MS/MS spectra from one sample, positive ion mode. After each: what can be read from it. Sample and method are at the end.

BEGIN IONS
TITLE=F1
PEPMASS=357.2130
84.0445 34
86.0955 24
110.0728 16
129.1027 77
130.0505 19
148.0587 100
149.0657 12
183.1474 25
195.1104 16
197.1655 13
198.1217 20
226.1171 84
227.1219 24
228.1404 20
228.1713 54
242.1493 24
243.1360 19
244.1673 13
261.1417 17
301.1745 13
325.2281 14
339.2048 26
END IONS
C16H29N4O5+; most likely C16H28N4O5 as [M+H]+. No structure assigned. This scan alone may not settle the call. Eluted at 132 s.
Annotated peaks: 339.2048 C16H27N4O4+ (H2O lost); 301.1745 C14H25N2O5+ (C2H4N2 lost); 261.1417 C11H21N2O5+ (C5H8N2 lost); 242.1493 C11H20N3O3+ (C5H9NO2 lost); 228.1713 C11H22N3O2+ (C5H7NO3 lost); 228.1404 C15H18NO+ (CH11N3O4 lost); 226.1171 C10H16N3O3+ (C6H13NO2 lost); 198.1217 C9H16N3O2+ (C7H13NO3 lost); 197.1655 C11H21N2O+ (C5H8N2O4 lost); 183.1474 C10H19N2O+ (C6H10N2O4 lost); 130.0505 C5H8NO3+; 129.1027 C6H13N2O+; 86.0955 C5H12N+; 84.0445 C4H6NO+
Ranked candidates for C16H28N4O5 [M+H]+: Pro-Gln-Ile, CCC(C)C(NC(=O)C(CCC(N)=O)NC(=O)C1CCCN1)C(=O)O: 14%; not listed: 86%

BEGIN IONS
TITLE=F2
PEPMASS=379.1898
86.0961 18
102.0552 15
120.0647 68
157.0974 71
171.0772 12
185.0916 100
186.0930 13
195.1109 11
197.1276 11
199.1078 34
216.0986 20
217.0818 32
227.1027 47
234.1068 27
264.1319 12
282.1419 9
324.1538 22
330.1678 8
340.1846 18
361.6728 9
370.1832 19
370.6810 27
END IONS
Best ion formula, uncertain: C16H28N4NaO5+. This ion alone may not settle the call. Eluted at 132 s.
Annotated peaks: 120.0647 C4H10NO3+; 102.0552 C4H8NO2+; 86.0961 C5H12N+

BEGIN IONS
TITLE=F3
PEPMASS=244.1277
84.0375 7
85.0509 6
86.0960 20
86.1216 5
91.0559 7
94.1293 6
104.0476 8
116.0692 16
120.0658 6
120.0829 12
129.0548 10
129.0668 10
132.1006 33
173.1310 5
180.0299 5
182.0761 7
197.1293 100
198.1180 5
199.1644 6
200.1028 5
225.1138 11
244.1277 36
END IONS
Best ion formula, uncertain: C10H18N3O4+. This scan alone may not settle the call. Eluted at 136 s.

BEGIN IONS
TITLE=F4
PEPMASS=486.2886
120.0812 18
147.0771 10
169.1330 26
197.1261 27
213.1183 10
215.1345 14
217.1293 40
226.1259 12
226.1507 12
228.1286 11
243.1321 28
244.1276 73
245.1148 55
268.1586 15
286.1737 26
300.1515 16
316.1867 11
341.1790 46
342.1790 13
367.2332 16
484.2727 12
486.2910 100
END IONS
Best ion formula, uncertain: C22H40N5O7+. This scan alone may not settle the call. Eluted at 137 s.
Annotated peaks: 486.2910 C22H40N5O7+ precursor; 367.2332 C18H31N4O4+ (C4H9NO3 lost); 341.1790 C15H25N4O5+ (C7H15NO2 lost); 268.1586 C8H22N5O5+; 228.1286 C5H18N5O5+; 226.1507 C6H20N5O4+; 226.1259 C8H20NO6+; 217.1293 C8H17N4O3+; 213.1183 C5H17N4O5+; 169.1330 C9H17N2O+; 147.0771 C5H11N2O3+; 120.0812 C8H10N+

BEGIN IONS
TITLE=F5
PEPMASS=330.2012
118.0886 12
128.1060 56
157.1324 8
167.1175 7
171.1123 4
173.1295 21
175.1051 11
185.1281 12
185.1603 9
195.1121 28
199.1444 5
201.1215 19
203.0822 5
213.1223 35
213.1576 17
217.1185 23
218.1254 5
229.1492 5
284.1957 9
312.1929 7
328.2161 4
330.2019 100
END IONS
Best ion formula, uncertain: C15H28N3O5+. Eluted at 145 s.
Annotated peaks: 330.2019 C15H28N3O5+ precursor; 312.1929 C15H26N3O4+ (H2O lost); 284.1957 C14H26N3O3+ (CH2O2 lost); 217.1185 C9H17N2O4+ (C6H11NO lost); 213.1576 C11H21N2O2+ (C4H7NO3 lost); 213.1223 C10H17N2O3+ (C5H11NO2 lost); 201.1215 C9H17N2O3+ (C6H11NO2 lost); 199.1444 C10H19N2O2+ (C5H9NO3 lost); 195.1121 C10H15N2O2+ (C5H13NO3 lost); 185.1281 C9H17N2O2+ (C6H11NO3 lost); 173.1295 C8H17N2O2+ (C7H11NO3 lost); 171.1123 C8H15N2O2+ (C7H13NO3 lost); 167.1175 C9H15N2O+ (C6H13NO4 lost); 157.1324 C8H17N2O+ (C7H11NO4 lost); 128.1060 C7H14NO+

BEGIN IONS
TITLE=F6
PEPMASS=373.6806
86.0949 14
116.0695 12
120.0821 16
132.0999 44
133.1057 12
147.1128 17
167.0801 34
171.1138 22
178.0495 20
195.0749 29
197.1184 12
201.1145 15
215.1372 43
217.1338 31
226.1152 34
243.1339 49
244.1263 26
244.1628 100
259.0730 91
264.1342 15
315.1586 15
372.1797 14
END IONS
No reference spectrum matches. No formula scored well. Low-mass fragments fit 116.0695 C5H10NO2+, 86.0949 C5H12N+. Eluted at 146 s.

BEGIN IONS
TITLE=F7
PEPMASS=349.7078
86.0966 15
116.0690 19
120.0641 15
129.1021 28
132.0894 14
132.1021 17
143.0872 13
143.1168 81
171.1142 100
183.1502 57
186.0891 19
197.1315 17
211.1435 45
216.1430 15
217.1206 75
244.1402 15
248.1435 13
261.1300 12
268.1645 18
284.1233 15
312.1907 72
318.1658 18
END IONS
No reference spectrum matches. No formula scored well. Low-mass fragments fit 120.0641 C4H10NO3+, 116.0690 C5H10NO2+, 86.0966 C5H12N+. Eluted at 148 s.

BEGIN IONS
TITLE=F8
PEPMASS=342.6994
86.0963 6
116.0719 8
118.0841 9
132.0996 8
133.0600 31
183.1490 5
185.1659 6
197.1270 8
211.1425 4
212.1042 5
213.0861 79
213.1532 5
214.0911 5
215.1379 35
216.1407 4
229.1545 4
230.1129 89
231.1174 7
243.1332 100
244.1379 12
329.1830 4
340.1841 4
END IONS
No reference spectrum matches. No formula scored well. Low-mass fragments fit 116.0719 C5H10NO2+, 86.0963 C5H12N+. Eluted at 165 s.

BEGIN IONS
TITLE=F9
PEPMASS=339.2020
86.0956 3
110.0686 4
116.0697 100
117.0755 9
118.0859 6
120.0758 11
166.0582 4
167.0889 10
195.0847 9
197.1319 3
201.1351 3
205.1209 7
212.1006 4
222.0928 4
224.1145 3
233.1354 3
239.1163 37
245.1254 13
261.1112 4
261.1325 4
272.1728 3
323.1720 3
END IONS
Best ion formula, uncertain: C16H27N4O4+. Eluted at 167 s.
Annotated peaks: 261.1325 C13H17N4O2+ (C3H10O2 lost); 212.1006 C9H14N3O3+ (C7H13NO lost); 205.1209 C13H17O2+ (C3H10N4O2 lost); 120.0758 C3H10N3O2+; 118.0859 C5H12NO2+; 116.0697 C5H10NO2+

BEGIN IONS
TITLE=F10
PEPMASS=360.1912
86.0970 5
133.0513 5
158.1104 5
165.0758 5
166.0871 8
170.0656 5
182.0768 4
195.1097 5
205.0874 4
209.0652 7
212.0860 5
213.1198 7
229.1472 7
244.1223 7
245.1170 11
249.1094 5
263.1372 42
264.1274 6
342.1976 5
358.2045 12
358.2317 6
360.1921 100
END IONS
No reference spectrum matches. No formula scored well. Low-mass fragments fit 86.0970 C5H12N+. Eluted at 180 s.

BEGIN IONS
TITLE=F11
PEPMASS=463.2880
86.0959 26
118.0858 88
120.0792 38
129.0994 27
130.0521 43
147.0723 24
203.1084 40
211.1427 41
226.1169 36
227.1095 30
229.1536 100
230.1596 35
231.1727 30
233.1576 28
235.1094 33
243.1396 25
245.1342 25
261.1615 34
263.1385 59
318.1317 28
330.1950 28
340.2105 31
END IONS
Best ion formula, uncertain: C22H40N4NaO5+. This ion alone may not settle the call. Eluted at 180 s.
Annotated peaks: 318.1317 C15H21NNaO5+ (C7H19N3 lost); 227.1095 C7H16N4NaO3+; 203.1084 C13H15O2+; 118.0858 C5H12NO2+; 86.0959 C5H12N+

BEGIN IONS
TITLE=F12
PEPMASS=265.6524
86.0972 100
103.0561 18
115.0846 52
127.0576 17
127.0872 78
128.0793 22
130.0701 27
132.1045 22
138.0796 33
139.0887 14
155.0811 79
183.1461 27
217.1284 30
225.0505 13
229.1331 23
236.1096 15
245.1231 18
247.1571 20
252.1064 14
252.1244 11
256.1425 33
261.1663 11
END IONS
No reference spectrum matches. No formula scored well. Eluted at 189 s.

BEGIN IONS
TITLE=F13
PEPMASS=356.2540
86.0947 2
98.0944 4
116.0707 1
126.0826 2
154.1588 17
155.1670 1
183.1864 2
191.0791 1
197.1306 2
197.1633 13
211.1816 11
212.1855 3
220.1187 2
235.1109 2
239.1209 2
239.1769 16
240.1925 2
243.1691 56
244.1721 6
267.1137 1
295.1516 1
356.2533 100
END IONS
C18H34N3O4+; most likely C18H33N3O4 as [M+H]+. No structure assigned. Eluted at 194 s.
Annotated peaks: 356.2533 C18H34N3O4+ precursor; 243.1691 C12H23N2O3+ (C6H11NO lost); 239.1769 C13H23N2O2+ (C5H11NO2 lost); 211.1816 C12H23N2O+ (C6H11NO3 lost); 197.1633 C11H21N2O+ (C7H13NO3 lost); 197.1306 C15H17+ (C3H17N3O4 lost); 154.1588 C10H20N+; 98.0944 C6H12N+

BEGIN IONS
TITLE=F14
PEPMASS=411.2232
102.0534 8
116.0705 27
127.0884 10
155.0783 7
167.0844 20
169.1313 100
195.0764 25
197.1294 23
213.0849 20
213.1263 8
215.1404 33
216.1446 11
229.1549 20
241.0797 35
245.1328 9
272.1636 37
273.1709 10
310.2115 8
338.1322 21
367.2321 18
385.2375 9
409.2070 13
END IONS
Best ion formula, uncertain: C19H31N4O6+. Eluted at 194 s.
Annotated peaks: 367.2321 C18H31N4O4+ (CO2 lost); 338.1322 C15H20N3O6+ (C4H11N lost); 310.2115 C16H28N3O3+ (C3H3NO3 lost); 272.1636 C17H22NO2+ (C2H9N3O4 lost); 241.0797 C10H13N2O5+ (C9H18N2O lost); 229.1549 C11H21N2O3+ (C8H10N2O3 lost); 213.1263 C15H17O+ (C4H14N4O5 lost); 197.1294 C10H17N2O2+; 195.0764 C9H11N2O3+; 169.1313 C9H17N2O+; 167.0844 C13H11+; 116.0705 C5H10NO2+

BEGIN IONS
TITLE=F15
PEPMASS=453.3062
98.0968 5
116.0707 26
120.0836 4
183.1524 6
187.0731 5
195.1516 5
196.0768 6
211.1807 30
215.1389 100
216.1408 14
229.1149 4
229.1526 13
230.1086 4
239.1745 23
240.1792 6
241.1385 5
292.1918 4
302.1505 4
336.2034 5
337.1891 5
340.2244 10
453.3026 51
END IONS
C23H41N4O5+; most likely C23H40N4O5 as [M+H]+. No structure assigned. This scan alone may not settle the call. Eluted at 196 s.
Annotated peaks: 453.3026 C23H41N4O5+ precursor; 337.1891 C16H25N4O4+ (C7H16O lost); 292.1918 C17H26NO3+ (C6H15N3O2 lost); 239.1745 C13H23N2O2+; 229.1526 C11H21N2O3+; 215.1389 C10H19N2O3+; 211.1807 C12H23N2O+; 196.0768 C13H10NO+; 116.0707 C5H10NO2+; 98.0968 C6H12N+

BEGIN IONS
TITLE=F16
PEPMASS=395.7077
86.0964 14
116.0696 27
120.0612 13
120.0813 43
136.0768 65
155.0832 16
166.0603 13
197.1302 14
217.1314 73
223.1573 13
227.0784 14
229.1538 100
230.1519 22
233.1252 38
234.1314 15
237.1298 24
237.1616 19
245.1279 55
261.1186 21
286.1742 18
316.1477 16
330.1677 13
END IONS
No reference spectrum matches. No formula scored well. Low-mass fragments fit 116.0696 C5H10NO2+, 86.0964 C5H12N+. Eluted at 203 s.

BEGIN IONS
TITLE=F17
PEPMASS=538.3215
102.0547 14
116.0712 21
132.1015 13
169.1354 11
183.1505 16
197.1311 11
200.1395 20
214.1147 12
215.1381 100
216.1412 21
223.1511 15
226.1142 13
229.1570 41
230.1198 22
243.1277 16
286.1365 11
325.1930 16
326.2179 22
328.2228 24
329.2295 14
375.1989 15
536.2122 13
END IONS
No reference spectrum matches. No formula scored well. Low-mass fragments fit 116.0712 C5H10NO2+, 102.0547 C4H8NO2+. Eluted at 203 s.

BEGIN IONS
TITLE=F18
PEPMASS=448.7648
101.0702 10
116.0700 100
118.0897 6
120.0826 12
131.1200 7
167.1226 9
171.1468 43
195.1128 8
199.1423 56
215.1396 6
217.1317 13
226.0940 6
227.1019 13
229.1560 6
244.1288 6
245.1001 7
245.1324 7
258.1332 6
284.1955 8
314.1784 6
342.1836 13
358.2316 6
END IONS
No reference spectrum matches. No formula scored well. Low-mass fragments fit 116.0700 C5H10NO2+, 101.0702 C4H9N2O+. Eluted at 204 s.

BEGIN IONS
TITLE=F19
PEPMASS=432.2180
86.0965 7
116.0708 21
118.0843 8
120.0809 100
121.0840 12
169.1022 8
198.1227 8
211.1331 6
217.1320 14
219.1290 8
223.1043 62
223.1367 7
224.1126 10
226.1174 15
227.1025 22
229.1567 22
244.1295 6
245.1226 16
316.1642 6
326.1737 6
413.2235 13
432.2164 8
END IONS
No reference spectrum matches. No formula scored well. Low-mass fragments fit 118.0843 C5H12NO2+, 116.0708 C5H10NO2+, 86.0965 C5H12N+. Eluted at 205 s.

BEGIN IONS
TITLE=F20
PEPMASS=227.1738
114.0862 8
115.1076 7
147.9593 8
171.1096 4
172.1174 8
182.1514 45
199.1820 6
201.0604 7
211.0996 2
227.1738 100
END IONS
The ion is C12H23N2O2+. This scan alone may not settle the call. Eluted at 205 s.

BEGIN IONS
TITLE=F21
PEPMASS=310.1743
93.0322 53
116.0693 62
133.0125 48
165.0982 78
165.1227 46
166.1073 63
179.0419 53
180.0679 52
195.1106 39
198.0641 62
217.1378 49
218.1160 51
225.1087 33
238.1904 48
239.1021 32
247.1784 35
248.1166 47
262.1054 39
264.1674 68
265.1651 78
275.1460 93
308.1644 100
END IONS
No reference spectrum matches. No formula scored well. Losses from the precursor: CH2O2 to 264.1674. Low-mass fragments fit 116.0693 C5H10NO2+. Eluted at 205 s.

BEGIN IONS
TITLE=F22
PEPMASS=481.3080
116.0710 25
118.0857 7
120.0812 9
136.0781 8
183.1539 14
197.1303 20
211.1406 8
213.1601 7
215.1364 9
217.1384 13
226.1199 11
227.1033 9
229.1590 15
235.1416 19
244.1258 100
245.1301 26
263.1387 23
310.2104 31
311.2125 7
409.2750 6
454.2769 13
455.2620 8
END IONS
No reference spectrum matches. No formula scored well. Low-mass fragments fit 118.0857 C5H12NO2+, 116.0710 C5H10NO2+. Eluted at 207 s.

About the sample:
Source: Staphylococcus epidermidis
Acquired on: maXis
Setting: healthy human skin isolate
Material: bacterial culture supernatant extract
Extract: methanol
Medium: Tryptic Soy Broth
Dataset: Staphylococcus healthy skin isolates
Accession: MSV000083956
